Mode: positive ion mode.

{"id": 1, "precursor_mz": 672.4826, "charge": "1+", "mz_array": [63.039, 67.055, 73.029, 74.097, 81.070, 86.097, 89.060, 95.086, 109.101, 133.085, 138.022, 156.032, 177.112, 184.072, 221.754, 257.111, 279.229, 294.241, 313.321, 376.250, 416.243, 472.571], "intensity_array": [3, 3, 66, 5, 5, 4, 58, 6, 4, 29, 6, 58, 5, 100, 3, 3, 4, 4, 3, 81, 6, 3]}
Low-mass fragments fit 95.086 C7H11+, 89.060 C4H9O2+, 81.070 C6H9+, 73.029 C3H5O2+. No formula scored well. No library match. Retention 23.2 min.

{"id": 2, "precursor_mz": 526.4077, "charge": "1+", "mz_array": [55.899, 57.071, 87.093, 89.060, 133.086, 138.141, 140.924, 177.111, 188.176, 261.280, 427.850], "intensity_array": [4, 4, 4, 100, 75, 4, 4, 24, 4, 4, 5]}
Low-mass fragments fit 89.060 C4H9O2+. Formula candidates: C30H56NO6+ 0.79. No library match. Retention 23.3 min.

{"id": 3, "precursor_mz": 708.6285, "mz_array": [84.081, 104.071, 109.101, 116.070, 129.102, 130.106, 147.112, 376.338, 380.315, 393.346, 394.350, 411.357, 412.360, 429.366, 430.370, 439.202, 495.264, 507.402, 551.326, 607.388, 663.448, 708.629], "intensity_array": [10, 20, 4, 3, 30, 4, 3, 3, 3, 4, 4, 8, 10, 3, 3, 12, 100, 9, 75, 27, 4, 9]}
Best ion formula, uncertain: C43H83N2O5+. The selected precursor is its M+1 isotope peak. Retention 23.4 min.

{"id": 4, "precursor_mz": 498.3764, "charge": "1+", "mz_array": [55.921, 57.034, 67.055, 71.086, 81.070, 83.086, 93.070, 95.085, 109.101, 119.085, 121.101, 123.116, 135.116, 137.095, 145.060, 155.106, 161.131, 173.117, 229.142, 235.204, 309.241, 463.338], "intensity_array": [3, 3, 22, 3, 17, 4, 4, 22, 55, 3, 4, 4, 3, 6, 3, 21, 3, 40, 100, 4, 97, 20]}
Likely formula C28H48O6 ([M+NH4]+, ion C28H52NO6+). Confidence 0.99. Retention 23.4 min.
Fragment ions: m/z 309.241 C19H33O3+ | m/z 229.142 C12H21O4+ | m/z 173.117 C9H17O3+ | m/z 155.106 C9H15O2+ | m/z 137.095 C9H13O+ | m/z 123.116 C9H15+ | m/z 109.101 C8H13+ | m/z 95.085 C7H11+ | m/z 83.086 C6H11+ | m/z 81.070 C6H9+ | m/z 67.055 C5H7+

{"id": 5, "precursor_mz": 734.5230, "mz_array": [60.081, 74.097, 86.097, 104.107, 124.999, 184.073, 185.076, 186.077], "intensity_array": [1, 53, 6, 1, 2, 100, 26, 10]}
Low-mass fragments fit 86.097 C5H12N+, 74.097 C4H12N+. No formula scored well. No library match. Retention 23.6 min.

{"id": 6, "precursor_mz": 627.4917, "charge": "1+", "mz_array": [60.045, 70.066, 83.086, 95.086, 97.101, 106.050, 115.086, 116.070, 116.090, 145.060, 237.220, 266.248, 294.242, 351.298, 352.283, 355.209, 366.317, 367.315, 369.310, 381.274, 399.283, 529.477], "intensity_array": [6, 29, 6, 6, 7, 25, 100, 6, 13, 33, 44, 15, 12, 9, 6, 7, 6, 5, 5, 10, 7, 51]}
Tentatively CCCCCCCCCCC(=O)OC(CCCCCCCCCC)CCCCCCCC(=O)NCC(=O)NC(CO)C(=O)O or a related isomer (C35H66N2O7, [M+H]+). Confidence 0.51. Retention 23.6 min.
Fragment ions: m/z 399.283 C21H39N2O5+ | m/z 381.274 C21H37N2O4+ | m/z 369.310 C21H41N2O3+ | m/z 352.283 C21H38NO3+ | m/z 351.298 C21H39N2O2+ | m/z 294.242 C18H32NO2+ | m/z 266.248 C17H32NO+ | m/z 237.220 C16H29O+ | m/z 145.060 C5H9N2O3+ | m/z 116.070 C5H10NO2+ | m/z 115.086 C5H11N2O+ | m/z 106.050 C3H8NO3+ | m/z 97.101 C7H13+ | m/z 95.086 C7H11+ | m/z 83.086 C6H11+ | m/z 70.066 C4H8N+ | m/z 60.045 C2H6NO+

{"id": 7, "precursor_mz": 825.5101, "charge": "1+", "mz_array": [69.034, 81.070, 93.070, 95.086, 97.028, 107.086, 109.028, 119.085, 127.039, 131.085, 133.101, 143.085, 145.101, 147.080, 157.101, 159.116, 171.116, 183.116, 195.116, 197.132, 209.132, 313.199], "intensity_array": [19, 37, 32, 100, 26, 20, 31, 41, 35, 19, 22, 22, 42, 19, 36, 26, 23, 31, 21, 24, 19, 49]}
Low-mass fragments fit 171.116 C13H15+, 159.116 C12H15+, 157.101 C12H13+, 145.101 C11H13+, 143.085 C11H11+, 133.101 C10H13+, 131.085 C10H11+, 119.085 C9H11+, 107.086 C8H11+, 97.028 C5H5O2+, 95.086 C7H11+, 93.070 C7H9+, 81.070 C6H9+, 69.034 C4H5O+. No formula scored well. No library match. Retention 23.7 min.

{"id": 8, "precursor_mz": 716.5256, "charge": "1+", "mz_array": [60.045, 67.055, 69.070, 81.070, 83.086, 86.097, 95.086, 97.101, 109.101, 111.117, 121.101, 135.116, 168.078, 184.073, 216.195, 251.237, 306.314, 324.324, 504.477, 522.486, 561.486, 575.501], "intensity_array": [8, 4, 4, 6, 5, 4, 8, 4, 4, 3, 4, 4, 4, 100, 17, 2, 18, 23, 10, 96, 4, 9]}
Low-mass fragments fit 95.086 C7H11+, 83.086 C6H11+, 81.070 C6H9+, 60.045 C2H6NO+. No formula scored well. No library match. Retention 23.8 min.

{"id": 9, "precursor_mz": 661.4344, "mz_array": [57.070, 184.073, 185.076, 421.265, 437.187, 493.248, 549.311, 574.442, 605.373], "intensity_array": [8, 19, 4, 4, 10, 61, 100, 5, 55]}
Precursor loses C4H8 to 605.373. Low-mass fragments fit 57.070 C4H9+. No formula scored well. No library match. Retention 23.9 min.

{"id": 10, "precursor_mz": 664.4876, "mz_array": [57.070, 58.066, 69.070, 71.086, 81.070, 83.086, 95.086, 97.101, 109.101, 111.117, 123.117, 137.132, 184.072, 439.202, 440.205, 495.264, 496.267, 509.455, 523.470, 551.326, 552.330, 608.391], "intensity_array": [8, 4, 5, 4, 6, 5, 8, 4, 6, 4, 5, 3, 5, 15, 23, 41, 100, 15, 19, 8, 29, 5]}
Composition C35H71NO8P+; not identified further. Much of the strong signal is not assigned to this ion. Retention 24.0 min.

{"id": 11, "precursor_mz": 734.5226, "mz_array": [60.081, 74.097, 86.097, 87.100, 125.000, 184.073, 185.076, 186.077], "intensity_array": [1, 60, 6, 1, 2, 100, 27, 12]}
Low-mass fragments fit 86.097 C5H12N+, 74.097 C4H12N+. No formula scored well. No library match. Retention 24.1 min.

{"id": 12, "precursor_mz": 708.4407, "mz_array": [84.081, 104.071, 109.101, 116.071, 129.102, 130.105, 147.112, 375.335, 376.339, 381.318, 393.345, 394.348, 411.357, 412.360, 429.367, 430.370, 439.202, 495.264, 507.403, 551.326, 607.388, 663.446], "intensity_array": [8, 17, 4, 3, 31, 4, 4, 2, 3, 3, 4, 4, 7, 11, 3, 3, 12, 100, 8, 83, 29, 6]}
Low-mass fragments fit 104.071 C4H10NO2+, 84.081 C5H10N+. No formula scored well. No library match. Retention 24.1 min.

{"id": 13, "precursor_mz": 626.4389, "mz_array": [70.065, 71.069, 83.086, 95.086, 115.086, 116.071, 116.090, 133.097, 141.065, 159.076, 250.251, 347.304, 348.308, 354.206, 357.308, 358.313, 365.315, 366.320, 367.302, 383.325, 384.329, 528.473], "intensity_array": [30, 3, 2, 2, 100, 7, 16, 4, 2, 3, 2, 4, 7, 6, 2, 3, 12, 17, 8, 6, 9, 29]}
Low-mass fragments fit 116.071 C5H10NO2+, 115.086 C5H11N2O+, 70.065 C4H8N+. No formula scored well. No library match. Retention 24.1 min.

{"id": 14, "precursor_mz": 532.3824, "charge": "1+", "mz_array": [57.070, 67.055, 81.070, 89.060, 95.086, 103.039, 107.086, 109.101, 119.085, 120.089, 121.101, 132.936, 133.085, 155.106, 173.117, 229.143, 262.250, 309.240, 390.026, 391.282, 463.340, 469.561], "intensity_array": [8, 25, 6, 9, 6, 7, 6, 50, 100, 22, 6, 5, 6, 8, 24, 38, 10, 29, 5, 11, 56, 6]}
Formula candidates: C28H54NO8+ 0.59. Assuming C28H54NO8+: fragment formulas: 309.240 C19H33O3+, 229.143 C12H21O4+, 173.117 C9H17O3+, 155.106 C9H15O2+, 121.101 C9H13+, 119.085 C9H11+, 109.101 C8H13+, 107.086 C8H11+, 103.039 C4H7O3+, 95.086 C7H11+, 81.070 C6H9+, 67.055 C5H7+, 57.070 C4H9+. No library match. Retention 24.2 min.

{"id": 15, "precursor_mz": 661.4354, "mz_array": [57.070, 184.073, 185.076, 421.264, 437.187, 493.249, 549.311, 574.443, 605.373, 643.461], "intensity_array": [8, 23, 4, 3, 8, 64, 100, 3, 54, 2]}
Precursor loses C4H8 to 605.373. Low-mass fragments fit 57.070 C4H9+. No formula scored well. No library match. Retention 24.3 min.

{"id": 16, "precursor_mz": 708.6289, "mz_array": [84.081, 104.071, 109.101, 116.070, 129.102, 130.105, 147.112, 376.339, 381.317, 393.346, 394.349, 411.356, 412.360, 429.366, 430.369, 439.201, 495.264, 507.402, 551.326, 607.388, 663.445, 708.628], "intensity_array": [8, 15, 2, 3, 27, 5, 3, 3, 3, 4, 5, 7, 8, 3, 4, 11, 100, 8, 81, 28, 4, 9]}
Best ion formula, uncertain: C43H83N2O5+. The selected precursor is its M+1 isotope peak. Retention 24.3 min.

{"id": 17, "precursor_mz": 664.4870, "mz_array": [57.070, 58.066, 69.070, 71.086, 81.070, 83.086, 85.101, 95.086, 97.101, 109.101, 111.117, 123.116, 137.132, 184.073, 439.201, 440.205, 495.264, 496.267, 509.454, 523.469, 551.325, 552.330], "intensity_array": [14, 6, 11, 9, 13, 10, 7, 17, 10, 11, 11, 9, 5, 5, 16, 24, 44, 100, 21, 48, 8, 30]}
Composition C35H71NO8P+; not identified further. Much of the strong signal is not assigned to this ion. Retention 24.7 min.

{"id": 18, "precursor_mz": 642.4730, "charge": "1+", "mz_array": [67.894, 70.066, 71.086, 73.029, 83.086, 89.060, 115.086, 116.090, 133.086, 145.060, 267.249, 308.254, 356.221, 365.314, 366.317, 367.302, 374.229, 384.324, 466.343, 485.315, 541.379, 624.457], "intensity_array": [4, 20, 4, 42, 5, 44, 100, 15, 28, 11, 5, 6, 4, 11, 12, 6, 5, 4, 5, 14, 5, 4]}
Composition C32H68NO11+; not identified further. This scan alone may not settle the call. Retention 24.7 min.

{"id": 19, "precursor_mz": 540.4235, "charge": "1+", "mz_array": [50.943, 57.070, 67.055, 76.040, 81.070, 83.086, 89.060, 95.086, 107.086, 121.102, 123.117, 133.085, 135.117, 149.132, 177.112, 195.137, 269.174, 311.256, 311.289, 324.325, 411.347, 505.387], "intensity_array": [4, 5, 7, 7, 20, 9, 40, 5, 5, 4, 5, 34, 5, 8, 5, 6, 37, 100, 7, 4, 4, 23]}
Best ion formula, uncertain: C31H58NO6+. Retention 24.8 min.
Fragment ions: m/z 505.387 C31H53O5+ (loss of H2O + NH3) | m/z 411.347 C25H47O4+ | m/z 324.325 C21H42NO+ | m/z 311.256 C19H35O3+ | m/z 269.174 C15H25O4+ | m/z 195.137 C12H19O2+ | m/z 149.132 C11H17+ | m/z 135.117 C10H15+ | m/z 123.117 C9H15+ | m/z 121.102 C9H13+ | m/z 107.086 C8H11+ | m/z 95.086 C7H11+ | m/z 83.086 C6H11+ | m/z 81.070 C6H9+ | m/z 67.055 C5H7+ | m/z 57.070 C4H9+

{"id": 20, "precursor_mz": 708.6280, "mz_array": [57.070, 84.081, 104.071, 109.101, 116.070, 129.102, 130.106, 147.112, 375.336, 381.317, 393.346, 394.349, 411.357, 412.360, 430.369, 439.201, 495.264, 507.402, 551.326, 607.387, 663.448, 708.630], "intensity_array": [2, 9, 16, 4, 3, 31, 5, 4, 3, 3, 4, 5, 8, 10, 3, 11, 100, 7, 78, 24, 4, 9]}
Best ion formula, uncertain: C43H83N2O5+. The selected precursor is its M+1 isotope peak. Retention 24.9 min.

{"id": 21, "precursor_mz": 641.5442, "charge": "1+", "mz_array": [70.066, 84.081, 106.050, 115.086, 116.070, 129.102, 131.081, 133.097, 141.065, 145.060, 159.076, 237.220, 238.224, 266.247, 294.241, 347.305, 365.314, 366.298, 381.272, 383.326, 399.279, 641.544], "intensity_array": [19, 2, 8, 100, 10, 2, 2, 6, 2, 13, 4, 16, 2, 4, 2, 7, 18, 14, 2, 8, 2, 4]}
Likely formula C37H72N2O6 ([M+H]+, ion C37H73N2O6+). Confidence 0.90. Retention 25.0 min.
Fragment ions: m/z 641.544 precursor | m/z 383.326 C22H43N2O3+ | m/z 366.298 C22H40NO3+ | m/z 365.314 C22H41N2O2+ | m/z 347.305 C22H39N2O+ | m/z 266.247 C17H32NO+ | m/z 237.220 C16H29O+ | m/z 145.060 C5H9N2O3+ | m/z 133.097 C5H13N2O2+ | m/z 116.070 C5H10NO2+ | m/z 115.086 C5H11N2O+ | m/z 106.050 C3H8NO3+ | m/z 70.066 C4H8N+
Candidates for C37H72N2O6 [M+H]+, with the chance of each: 12% CC(C)CCCCCCCCCCCC(CC(=O)NC(CCCN)C(=O)O)OC(=O)CC(O)CCCCCCCCCC(C)C (in silico) | 4% CC(C)CCCCCCCCCCCC(O)CC(=O)NC(CCCN)C(=O)OC(CCCCCCCCCC(C)C)CC(=O)O (in silico) | 84% not listed

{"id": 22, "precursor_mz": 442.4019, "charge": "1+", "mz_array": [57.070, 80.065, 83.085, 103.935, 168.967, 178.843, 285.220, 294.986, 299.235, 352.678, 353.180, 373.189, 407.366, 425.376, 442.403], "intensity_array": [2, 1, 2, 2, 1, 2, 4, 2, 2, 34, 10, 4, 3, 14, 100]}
Precursor loses NH3 to 425.376. Low-mass fragments fit 83.085 C6H11+, 57.070 C4H9+. No formula scored well. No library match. Retention 25.0 min.

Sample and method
Species: Olleya algicola
Instrument: Q Exactive Plus
Preparation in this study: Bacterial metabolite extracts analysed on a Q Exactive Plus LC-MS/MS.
Setting: Wadden Sea isolate
Material: bacterial metabolite extract
Project: microbeMASST submission MPI Bremen
Repository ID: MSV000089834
